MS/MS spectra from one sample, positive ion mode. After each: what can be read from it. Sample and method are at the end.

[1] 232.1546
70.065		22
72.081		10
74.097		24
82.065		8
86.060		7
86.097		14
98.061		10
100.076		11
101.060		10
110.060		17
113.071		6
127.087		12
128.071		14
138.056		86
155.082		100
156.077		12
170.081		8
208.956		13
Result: Composition C11H22NO4+; not identified further. This scan alone may not settle the call. Some main peaks are unassigned, so the spectrum may be mixed. Elutes at 35 s.

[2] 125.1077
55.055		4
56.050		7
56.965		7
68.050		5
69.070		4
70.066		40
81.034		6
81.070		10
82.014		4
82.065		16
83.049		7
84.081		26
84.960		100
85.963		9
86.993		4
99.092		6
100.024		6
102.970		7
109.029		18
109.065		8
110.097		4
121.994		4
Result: Composition C7H13N2+; not identified further. Some main peaks are unassigned, so the spectrum may be mixed. Elutes at 35 s.

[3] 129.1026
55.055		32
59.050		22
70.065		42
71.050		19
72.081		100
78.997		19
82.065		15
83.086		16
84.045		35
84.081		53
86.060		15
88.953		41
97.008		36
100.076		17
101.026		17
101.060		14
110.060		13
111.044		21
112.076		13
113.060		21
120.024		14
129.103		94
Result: Ion C6H13N2O+, likely [M+H]+ of C6H12N2O; structure open. (p = 0.78). Elutes at 35 s.
Assigned peaks: 55.055: C4H7+ (C2H6N2O lost) | 59.050: C3H7O+ (C3H6N2 lost) | 70.065: C4H8N+ (C2H5NO lost) | 71.050: C4H7O+ (C2H6N2 lost) | 72.081: C4H10N+ (C2H3NO lost) | 82.065: C5H8N+ (CH5NO lost) | 84.045: C4H6NO+ (C2H7N lost) | 84.081: C5H10N+ (CH3NO lost) | 86.060: C4H8NO+ (C2H5N lost) | 100.076: C5H10NO+ (CH3N lost) | 112.076: C6H10NO+ (NH3 lost) | 129.103: C6H13N2O+ precursor

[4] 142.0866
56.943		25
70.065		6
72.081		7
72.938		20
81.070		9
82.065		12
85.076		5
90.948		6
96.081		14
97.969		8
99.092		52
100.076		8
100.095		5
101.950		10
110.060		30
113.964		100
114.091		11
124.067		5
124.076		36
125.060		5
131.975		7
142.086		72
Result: Ion C7H12NO2+, likely [M+H]+ of C7H11NO2; structure open. Some main peaks are unassigned, so the spectrum may be mixed. Elutes at 37 s.

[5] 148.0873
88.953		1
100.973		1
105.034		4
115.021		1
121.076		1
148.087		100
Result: Composition C8H10N3+; not identified further. This scan alone may not settle the call. Elutes at 37 s.

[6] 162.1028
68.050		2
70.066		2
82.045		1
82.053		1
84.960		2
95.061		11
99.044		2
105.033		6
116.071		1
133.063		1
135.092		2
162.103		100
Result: Ion C9H12N3+, likely [M+H]+ of C9H11N3; structure open. (p = 0.76). Elutes at 37 s.
Assigned peaks: 68.050: C4H6N+ (C5H6N2 lost) | 70.066: C4H8N+ (C5H4N2 lost) | 95.061: C5H7N2+ (C4H5N lost) | 105.033: C5H3N3+• | 133.063: C7H7N3+• | 135.092: C8H11N2+ (HCN lost) | 162.103: C9H12N3+ precursor

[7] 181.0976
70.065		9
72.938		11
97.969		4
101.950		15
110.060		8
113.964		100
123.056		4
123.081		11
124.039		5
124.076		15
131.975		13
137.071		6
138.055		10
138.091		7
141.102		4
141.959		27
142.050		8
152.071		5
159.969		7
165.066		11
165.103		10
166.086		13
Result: Composition C9H13N2O2+; not identified further. This scan alone may not settle the call. Some main peaks are unassigned, so the spectrum may be mixed. Elutes at 37 s.

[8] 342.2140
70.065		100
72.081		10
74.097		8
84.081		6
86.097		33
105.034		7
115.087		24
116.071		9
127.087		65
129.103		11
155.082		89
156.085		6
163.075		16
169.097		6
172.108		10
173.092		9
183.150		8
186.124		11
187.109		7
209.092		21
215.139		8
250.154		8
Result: Ion C15H28N5O4+, likely [M+H]+ of C15H27N5O4; structure open. (p = 0.88). Elutes at 38 s.
Assigned peaks: 70.065: C4H8N+ | 72.081: C4H10N+ | 74.097: C4H12N+ | 84.081: C5H10N+ | 86.097: C5H12N+ | 105.034: C7H5O+ | 115.087: C5H11N2O+ | 116.071: C5H10NO2+ | 127.087: C6H11N2O+ | 129.103: C6H13N2O+ | 155.082: C7H11N2O2+ (C8H17N3O2 lost) | 163.075: C10H11O2+ (C5H17N5O2 lost) | 169.097: C8H13N2O2+ (C7H15N3O2 lost) | 172.108: C7H14N3O2+ (C8H14N2O2 lost) | 173.092: C7H13N2O3+ (C8H15N3O lost) | 183.150: C10H19N2O+ (C5H9N3O3 lost) | 186.124: C8H16N3O2+ (C7H12N2O2 lost) | 187.109: C8H15N2O3+ (C7H13N3O lost) | 209.092: C10H13N2O3+ (C5H15N3O lost) | 215.139: C10H19N2O3+ (C5H9N3O lost)

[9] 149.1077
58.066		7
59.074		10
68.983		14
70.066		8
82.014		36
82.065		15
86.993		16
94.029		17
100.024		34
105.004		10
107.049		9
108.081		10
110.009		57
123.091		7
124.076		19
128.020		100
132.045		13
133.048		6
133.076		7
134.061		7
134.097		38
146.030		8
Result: Composition C9H13N2+; not identified further. This scan alone may not settle the call. Some main peaks are unassigned, so the spectrum may be mixed. Elutes at 38 s.

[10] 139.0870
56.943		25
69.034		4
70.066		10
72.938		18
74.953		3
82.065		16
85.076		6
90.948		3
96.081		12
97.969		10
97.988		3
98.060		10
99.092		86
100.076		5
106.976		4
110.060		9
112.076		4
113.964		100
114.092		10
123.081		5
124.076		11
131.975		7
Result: Tentative composition C7H11N2O+. Elutes at 38 s.

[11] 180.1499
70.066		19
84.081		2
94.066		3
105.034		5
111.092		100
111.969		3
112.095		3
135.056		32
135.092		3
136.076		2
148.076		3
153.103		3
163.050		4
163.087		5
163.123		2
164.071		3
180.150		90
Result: Tentative composition C10H18N3+. (p = 0.76). Elutes at 39 s.
Assigned peaks: 70.066: C4H8N+ (C6H10N2 lost) | 111.092: C6H11N2+ (C4H7N lost) | 180.150: C10H18N3+ precursor

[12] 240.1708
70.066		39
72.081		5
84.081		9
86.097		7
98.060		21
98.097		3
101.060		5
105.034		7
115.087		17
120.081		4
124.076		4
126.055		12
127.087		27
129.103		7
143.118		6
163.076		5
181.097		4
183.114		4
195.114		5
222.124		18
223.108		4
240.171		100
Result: Tentative composition C12H22N3O2+. (p = 0.69). Elutes at 39 s.
Assigned peaks: 70.066: C4H8N+ (C8H14N2O2 lost) | 72.081: C4H10N+ (C8H12N2O2 lost) | 84.081: C5H10N+ (C7H12N2O2 lost) | 86.097: C5H12N+ (C7H10N2O2 lost) | 98.060: C5H8NO+ (C7H14N2O lost) | 98.097: C6H12N+ (C6H10N2O2 lost) | 101.060: C5H9O2+ (C7H13N3 lost) | 105.034: C7H5O+ (C5H17N3O lost) | 115.087: C5H11N2O+ (C7H11NO lost) | 120.081: C8H10N+ (C4H12N2O2 lost) | 124.076: C7H10NO+ (C5H12N2O lost) | 126.055: C6H8NO2+ (C6H14N2 lost) | 127.087: C6H11N2O+ (C6H11NO lost) | 129.103: C6H13N2O+ (C6H9NO lost) | 143.118: C7H15N2O+ (C5H7NO lost) | 181.097: C9H13N2O2+ (C3H9N lost) | 183.114: C9H15N2O2+ (C3H7N lost) | 195.114: C10H15N2O2+ (C2H7N lost) | 240.171: C12H22N3O2+ precursor

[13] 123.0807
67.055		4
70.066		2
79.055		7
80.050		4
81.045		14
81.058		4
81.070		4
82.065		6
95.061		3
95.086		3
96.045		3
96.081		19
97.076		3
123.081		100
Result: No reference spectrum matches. Formula: undetermined. Losses from the precursor: CO to 95.086, C2H2O to 81.070. Low-mass fragments fit 95.086 C7H11+, 95.061 C5H7N2+, 82.065 C5H8N+, 81.070 C6H9+, 81.045 C4H5N2+, 80.050 C5H6N+, 79.055 C6H7+, 67.055 C5H7+. Elutes at 40 s.

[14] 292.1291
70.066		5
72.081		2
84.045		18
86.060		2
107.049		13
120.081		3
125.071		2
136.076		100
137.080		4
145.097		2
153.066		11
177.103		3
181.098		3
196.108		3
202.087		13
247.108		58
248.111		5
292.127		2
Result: Tentative composition C14H18N3O4+. (p = 0.76). Elutes at 40 s.
Assigned peaks: 70.066: C4H8N+ | 84.045: C4H6NO+ | 107.049: C7H7O+ (C7H11N3O3 lost) | 136.076: C8H10NO+ (C6H8N2O3 lost) | 153.066: C7H9N2O2+ (C7H9NO2 lost) | 202.087: C12H12NO2+ (C2H6N2O2 lost) | 247.108: C13H15N2O3+ (CH3NO lost) | 292.127: C14H18N3O4+ precursor

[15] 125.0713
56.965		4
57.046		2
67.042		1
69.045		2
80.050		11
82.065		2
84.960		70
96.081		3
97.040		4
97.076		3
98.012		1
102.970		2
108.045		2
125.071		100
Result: Tentative composition C6H9N2O+. Elutes at 41 s.

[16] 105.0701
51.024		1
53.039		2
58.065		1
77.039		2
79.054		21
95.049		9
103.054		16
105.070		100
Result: Composition C8H9+; not identified further. Elutes at 42 s.

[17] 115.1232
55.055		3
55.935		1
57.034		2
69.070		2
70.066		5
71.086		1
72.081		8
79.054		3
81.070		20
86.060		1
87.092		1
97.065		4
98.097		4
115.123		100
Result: Ion C6H15N2+, likely [M+H]+ of C6H14N2; structure open. Elutes at 42 s.

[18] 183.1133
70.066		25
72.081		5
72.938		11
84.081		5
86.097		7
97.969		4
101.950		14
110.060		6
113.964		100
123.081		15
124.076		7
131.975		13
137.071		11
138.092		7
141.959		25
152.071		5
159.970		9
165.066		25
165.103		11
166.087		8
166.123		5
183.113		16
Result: Tentative composition C9H15N2O2+. This scan alone may not settle the call. Some main peaks are unassigned, so the spectrum may be mixed. Elutes at 43 s.

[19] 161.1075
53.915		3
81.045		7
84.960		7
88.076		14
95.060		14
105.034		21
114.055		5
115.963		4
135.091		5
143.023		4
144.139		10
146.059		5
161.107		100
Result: Composition C10H13N2+; not identified further. This scan alone may not settle the call. Elutes at 43 s.

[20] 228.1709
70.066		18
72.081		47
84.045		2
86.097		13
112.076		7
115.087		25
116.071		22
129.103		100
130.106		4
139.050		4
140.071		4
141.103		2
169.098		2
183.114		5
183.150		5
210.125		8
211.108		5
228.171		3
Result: Tentative composition C11H22N3O2+. Likely class: Carboxylic acids and derivatives. (p = 0.87). Elutes at 43 s.
Assigned peaks: 70.066: C4H8N+ (C7H14N2O2 lost) | 72.081: C4H10N+ (C7H12N2O2 lost) | 86.097: C5H12N+ (C6H10N2O2 lost) | 112.076: C6H10NO+ (C5H12N2O lost) | 115.087: C5H11N2O+ (C6H11NO lost) | 116.071: C5H10NO2+ (C6H12N2 lost) | 129.103: C6H13N2O+ (C5H9NO lost) | 140.071: C7H10NO2+ (C4H12N2 lost) | 183.114: C9H15N2O2+ (C2H7N lost) | 183.150: C10H19N2O+ (CH3NO lost) | 228.171: C11H22N3O2+ precursor

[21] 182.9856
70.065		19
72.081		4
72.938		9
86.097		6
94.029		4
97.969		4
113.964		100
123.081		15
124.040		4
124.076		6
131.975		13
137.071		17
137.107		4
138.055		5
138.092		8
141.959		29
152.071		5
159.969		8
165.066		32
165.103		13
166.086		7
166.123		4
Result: Likely iron adduct ion: FeC5H7N2O2+. (p = 0.87). Elutes at 43 s.

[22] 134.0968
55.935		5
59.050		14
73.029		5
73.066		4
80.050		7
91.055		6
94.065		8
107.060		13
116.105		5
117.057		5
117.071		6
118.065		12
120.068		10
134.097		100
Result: Composition C9H12N+; not identified further. Elutes at 44 s.

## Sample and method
Source: Homo sapiens
Mass spectrometer: Q Exactive
Study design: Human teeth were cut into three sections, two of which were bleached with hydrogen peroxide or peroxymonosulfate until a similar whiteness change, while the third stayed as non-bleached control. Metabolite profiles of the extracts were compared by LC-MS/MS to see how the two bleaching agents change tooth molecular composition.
This injection: material: tooth crown (enamel and dentin); method: C18 LC-MS/MS positive mode DDA, Q Exactive; treatment: peroxymonosulfate bleaching
Dataset: phase 3 300 human teeth samples
Repository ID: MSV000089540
